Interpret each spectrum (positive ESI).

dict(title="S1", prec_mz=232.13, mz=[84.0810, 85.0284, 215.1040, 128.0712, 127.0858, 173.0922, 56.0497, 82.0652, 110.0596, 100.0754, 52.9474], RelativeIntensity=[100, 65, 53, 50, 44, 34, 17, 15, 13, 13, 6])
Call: By mass alone: 173.0922 C7H13N2O3+, 110.0596 C6H8NO+, 100.0754 C5H10NO+, 85.0284 C4H5O2+, 84.0810 C5H10N+, 82.0652 C5H8N+, 56.0497 C3H6N+. Commonly read as 84.0810 (lysine or pipecolate immonium), though other structures fit. Elutes at 8.6 min.

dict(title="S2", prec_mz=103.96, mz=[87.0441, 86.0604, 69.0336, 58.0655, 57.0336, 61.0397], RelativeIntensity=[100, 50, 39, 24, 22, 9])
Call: No annotation. Elutes at 8.6 min.

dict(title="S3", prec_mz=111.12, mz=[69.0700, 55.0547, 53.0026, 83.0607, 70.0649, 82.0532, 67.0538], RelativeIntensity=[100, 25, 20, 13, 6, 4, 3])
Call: Unknown. Elutes at 8.6 min.

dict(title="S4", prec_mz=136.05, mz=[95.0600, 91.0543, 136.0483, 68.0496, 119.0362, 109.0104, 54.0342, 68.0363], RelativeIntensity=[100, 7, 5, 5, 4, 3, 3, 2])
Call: By mass alone: 91.0543 C7H7+. Elutes at 8.6 min.

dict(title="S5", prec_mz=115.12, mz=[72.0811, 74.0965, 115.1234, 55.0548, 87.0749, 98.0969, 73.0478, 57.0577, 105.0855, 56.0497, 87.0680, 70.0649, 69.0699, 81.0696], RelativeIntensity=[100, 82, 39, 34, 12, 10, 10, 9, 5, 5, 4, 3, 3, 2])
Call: Unassigned. Elutes at 8.6 min.

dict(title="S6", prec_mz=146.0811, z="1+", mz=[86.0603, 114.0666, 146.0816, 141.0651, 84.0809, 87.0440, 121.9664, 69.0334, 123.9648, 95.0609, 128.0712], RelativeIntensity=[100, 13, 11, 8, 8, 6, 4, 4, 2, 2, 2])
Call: By mass alone: 114.0666 C4H8N3O+, 87.0440 C4H7O2+, 86.0603 C4H8NO+, 84.0809 C5H10N+. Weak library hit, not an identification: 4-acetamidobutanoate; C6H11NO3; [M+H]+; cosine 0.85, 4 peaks. Elutes at 8.6 min.

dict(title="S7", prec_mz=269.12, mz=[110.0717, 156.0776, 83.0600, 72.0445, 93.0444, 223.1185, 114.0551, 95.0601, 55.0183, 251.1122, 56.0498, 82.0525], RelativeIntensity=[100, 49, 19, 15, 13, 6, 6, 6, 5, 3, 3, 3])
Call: By mass alone: 110.0717 C5H8N3+, 95.0601 C5H7N2+, 83.0600 C4H7N2+. Commonly read as 110.0717 (histidine immonium), though other structures fit. Elutes at 8.6 min.

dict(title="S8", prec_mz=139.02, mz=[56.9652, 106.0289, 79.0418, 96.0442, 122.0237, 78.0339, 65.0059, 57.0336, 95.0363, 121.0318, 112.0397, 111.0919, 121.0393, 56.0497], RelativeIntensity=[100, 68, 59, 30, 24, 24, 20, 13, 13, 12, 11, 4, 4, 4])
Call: By mass alone: 78.0339 C5H4N+. Elutes at 8.6 min.

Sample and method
Sample origin: Homo sapiens
Acquired on: Q Exactive
Extract: chloroform/methanol/water (1:3:1)
Material: urine
Smoking: NonSmoker
Method: pHILIC, Q Exactive, positive mode MS/MS
Clinical group: resistant hypertension patients
Dataset: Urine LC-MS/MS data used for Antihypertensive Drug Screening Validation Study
